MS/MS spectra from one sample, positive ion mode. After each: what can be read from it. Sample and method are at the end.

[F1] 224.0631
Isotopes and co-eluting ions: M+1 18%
70.0396(16)
82.0396(7) <C3H4N3+>
127.0349(100) <C7H5F2+ loss of C3H3N3O>
155.0298(6) <C8H5F2O+ loss of C2H3N3>
224.0625(12) <C10H8F2N3O+ precursor>
-> [M+H]+ of C10H7F2N3O; a weak lead is 1-(2,4-difluorophenyl)-2-(1,2,4-triazol-1-yl)ethanone, O=C(Cn1cncn1)c1ccc(F)cc1F or something close to it. Class: Organooxygen compounds. Observed at 66 s. CE 35.
Candidates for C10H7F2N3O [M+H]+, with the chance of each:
1-(2,4-difluorophenyl)-2-(1,2,4-triazol-1-yl)ethanone, O=C(Cn1cncn1)c1ccc(F)cc1F 31%
1-(2,5-difluorophenyl)-2-(1,2,4-triazol-1-yl)ethanone, O=C(Cn1cncn1)c1cc(F)ccc1F 10%
something else 59%

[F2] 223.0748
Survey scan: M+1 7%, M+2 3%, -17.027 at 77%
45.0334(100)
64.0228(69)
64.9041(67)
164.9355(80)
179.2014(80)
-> Best ion formula, uncertain: C7H15N2O4S+. Much of the strong signal is not assigned to this ion. Observed at 52 s. CE 35.

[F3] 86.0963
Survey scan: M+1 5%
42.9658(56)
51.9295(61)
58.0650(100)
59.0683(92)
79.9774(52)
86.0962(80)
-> Composition C5H12N+; not identified further. Possibly formed in the source. Much of the strong signal is not assigned to this ion. Observed at 65 s. CE 35.

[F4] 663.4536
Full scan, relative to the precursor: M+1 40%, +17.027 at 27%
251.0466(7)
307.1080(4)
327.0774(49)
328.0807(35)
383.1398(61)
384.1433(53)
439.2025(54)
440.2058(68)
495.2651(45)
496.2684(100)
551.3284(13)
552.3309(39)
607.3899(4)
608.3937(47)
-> Composition C42H64O4P+; not identified further. Observed at 54 s. CE 35.

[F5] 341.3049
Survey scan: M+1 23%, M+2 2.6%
55.0540(16) <C4H7+>
57.0332(31) <C3H5O+>
57.0696(100) <C4H9+>
58.0729(22)
67.0539(13) <C5H7+>
68.0572(6)
69.0696(17) <C5H9+>
70.0729(6)
71.0852(48) <C5H11+>
72.0886(18)
81.0695(22) <C6H9+>
82.0729(9)
83.0852(16) <C6H11+>
85.1008(22) <C6H13+>
86.1042(9)
95.0851(34) <C7H11+>
96.0885(17)
97.1008(11) <C7H13+>
98.1042(5)
109.1008(13) <C8H13+>
110.1041(7)
123.1164(7) <C9H15+>
-> Likely the lipid MG 18:0 (C21H42O4, [M+H-H2O]+). Observed at 59 s. CE 35.

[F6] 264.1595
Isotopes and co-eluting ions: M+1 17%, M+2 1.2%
55.0540(39) <C4H7+>
57.0696(12) <C4H9+>
67.0539(24) <C5H7+>
69.0695(39) <C5H9+>
79.0539(9) <C6H7+>
81.0695(31) <C6H9+>
83.0852(25) <C6H11+>
88.0753(63) <C4H10NO+>
89.0786(23)
93.0695(19) <C7H9+>
95.0851(32) <C7H11+>
97.1007(14) <C7H13+>
107.0850(10) <C8H11+>
109.1007(16) <C8H13+>
121.0643(18) <C8H9O+>
121.1007(20) <C9H13+>
122.0676(20)
128.1065(28) <C7H14NO+>
129.1098(19)
135.1163(13) <C10H15+>
149.0956(60) <C10H13O+>
150.0990(100)
-> Best ion formula, uncertain: C15H22NO3+. Observed at 59 s. CE 35.

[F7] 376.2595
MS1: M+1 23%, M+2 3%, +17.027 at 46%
57.0696(100) <C4H9+>
58.0730(24)
67.0538(5) <C5H7+>
69.0696(9) <C5H9+>
71.0852(8) <C5H11+>
81.0695(9) <C6H9+>
83.0852(9) <C6H11+>
85.1010(8) <C6H13+>
95.0851(13) <C7H11+>
97.1010(7) <C7H13+>
125.0702(6) <C6H9N2O+>
126.0547(9) <C6H8NO2+>
209.1278(14) <C11H17N2O2+>
210.1312(20)
218.1285(6) <C12H16N3O+>
219.1315(5)
257.0726(5)
276.1777(12)
293.2049(11)
294.1883(9)
303.1891(25)
342.3073(5)
-> [M+H]+ of C21H33N3O3; a weak lead is CC(C)(C)C(=O)Nc1cc(NC(=O)C(C)(C)C)cc(NC(=O)C(C)(C)C)c1 or something close to it. Observed at 58 s. CE 35.
Candidates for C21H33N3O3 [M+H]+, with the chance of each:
CC(C)(C)C(=O)Nc1cc(NC(=O)C(C)(C)C)cc(NC(=O)C(C)(C)C)c1 31%
CC(C)(C)C(=O)Nc1ccc(NC(=O)C(C)(C)C)c(NC(=O)C(C)(C)C)c1 6%
CC(C)(C)C(=O)Nc1cccc(NC(=O)C(C)(C)C)c1NC(=O)C(C)(C)C 5%
CC(C)CC(=O)Nc1cc(NC(=O)C(C)(C)C)cc(NC(=O)C(C)(C)C)c1 4%
N-[3,5-bis(2-methylbutanoylamino)phenyl]-2-methylbutanamide, CCC(C)C(=O)Nc1cc(NC(=O)C(C)CC)cc(NC(=O)C(C)CC)c1 4%
something else 50%

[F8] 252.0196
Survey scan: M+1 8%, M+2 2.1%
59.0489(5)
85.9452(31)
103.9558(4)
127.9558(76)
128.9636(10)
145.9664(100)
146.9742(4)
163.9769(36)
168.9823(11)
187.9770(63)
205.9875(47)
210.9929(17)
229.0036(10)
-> Reads as inorganic or metal-containing ion. Observed at 56 s. CE 35.

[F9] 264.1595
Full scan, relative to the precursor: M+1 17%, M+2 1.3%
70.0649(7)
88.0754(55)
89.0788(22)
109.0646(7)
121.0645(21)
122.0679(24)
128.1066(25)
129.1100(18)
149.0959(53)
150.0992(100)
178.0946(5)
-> C15H22NO3+; most likely C15H21NO3 as [M+H]+. No structure assigned. Much of the strong signal is not assigned to this ion. Observed at 53 s. CE 35.

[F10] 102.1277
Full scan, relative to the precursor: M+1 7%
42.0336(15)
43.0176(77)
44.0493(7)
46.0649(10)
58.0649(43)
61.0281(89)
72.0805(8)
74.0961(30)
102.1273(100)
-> Composition C6H16N+; not identified further. Observed at 52 s. CE 35.

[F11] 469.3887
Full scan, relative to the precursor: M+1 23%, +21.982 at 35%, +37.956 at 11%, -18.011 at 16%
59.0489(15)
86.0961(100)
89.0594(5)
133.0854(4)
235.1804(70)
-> By mass alone: 86.0961 C5H12N+, 59.0489 C3H7O+. Observed at 63 s. CE 35.

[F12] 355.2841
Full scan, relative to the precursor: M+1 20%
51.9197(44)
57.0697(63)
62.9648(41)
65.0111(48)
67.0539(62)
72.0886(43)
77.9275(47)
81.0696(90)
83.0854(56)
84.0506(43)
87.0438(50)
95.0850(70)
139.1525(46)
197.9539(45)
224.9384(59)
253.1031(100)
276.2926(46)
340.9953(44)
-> Best ion formula, uncertain: C21H39O4+. Much of the strong signal is not assigned to this ion. Observed at 61 s. CE 35.

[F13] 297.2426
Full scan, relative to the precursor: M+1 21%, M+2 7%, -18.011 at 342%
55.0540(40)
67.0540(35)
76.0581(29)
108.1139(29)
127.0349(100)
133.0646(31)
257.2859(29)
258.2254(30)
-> Composition C18H33O3+; not identified further. Another ion of the same compound would help confirm this. Much of the strong signal is not assigned to this ion. Observed at 63 s. CE 35.

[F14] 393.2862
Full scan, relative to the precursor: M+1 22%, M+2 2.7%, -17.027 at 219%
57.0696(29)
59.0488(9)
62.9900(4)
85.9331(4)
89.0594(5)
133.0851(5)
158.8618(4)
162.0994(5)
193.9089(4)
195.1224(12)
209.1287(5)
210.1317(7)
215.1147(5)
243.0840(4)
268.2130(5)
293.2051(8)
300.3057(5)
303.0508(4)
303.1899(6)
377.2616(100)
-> Best ion formula, uncertain: C21H37N4O3+. Another ion of the same compound would help confirm this. Much of the strong signal is not assigned to this ion. Observed at 58 s. CE 35.

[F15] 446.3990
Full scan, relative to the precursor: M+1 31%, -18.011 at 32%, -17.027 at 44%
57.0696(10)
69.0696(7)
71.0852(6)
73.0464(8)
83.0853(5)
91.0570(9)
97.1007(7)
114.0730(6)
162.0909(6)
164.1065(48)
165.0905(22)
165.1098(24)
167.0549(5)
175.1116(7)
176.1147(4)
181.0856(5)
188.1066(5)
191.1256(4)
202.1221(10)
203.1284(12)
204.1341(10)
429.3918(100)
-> Composition C29H52NO2+; not identified further. Another ion of the same compound would help confirm this. Much of the strong signal is not assigned to this ion. Observed at 55 s. CE 35.

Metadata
Sample origin: Homo sapiens
Mass spectrometer: Thermo Orbitrap Fusion Lumos Tribrid
Treatment: CD19 CAR T cell therapy
Method: HILIC positive
Material: bone marrow serum
Time: day 28 after CAR T infusion
Clinical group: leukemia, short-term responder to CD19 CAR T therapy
This injection: sample source: Bone marrow serum
Dataset: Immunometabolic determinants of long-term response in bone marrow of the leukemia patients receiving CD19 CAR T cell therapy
